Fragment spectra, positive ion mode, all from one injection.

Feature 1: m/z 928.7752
124.0687 2
184.0736 100 C5H15NO4P+
207.2393 2
859.7596 2
928.7653 2 C54H107NO8P+ precursor
What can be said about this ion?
Probably PC 46:1, C54H106NO8P, as [M+H]+. (p = 0.81).

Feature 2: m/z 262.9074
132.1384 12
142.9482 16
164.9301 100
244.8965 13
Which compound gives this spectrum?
Reads as inorganic or metal-containing ion. (p = 0.80).

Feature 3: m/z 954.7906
86.0971 3
100.1037 2
120.1469 2
151.1750 3
184.0735 100 C5H15NO4P+
225.9502 3
284.2619 3
443.0287 3
685.9708 3
767.2524 3
Best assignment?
Tentatively the lipid PC 48:2 (C56H108NO8P, [M+H]+). (p = 0.51).

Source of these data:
Source: Homo sapiens
Acquired on: Thermo Q Exactive Orbitrap
Material: prostate cancer cells
Strain: 22Rv1
Genotype: THEM6 knockout 1 (CRISPR)
Extract: butanol-methanol 1:1
Sample: chromatography: Reversed phase; Acquity CSH C18 (100 x 2.1mm, 1.7um); condition: 22rv1_T6_KO1
Study: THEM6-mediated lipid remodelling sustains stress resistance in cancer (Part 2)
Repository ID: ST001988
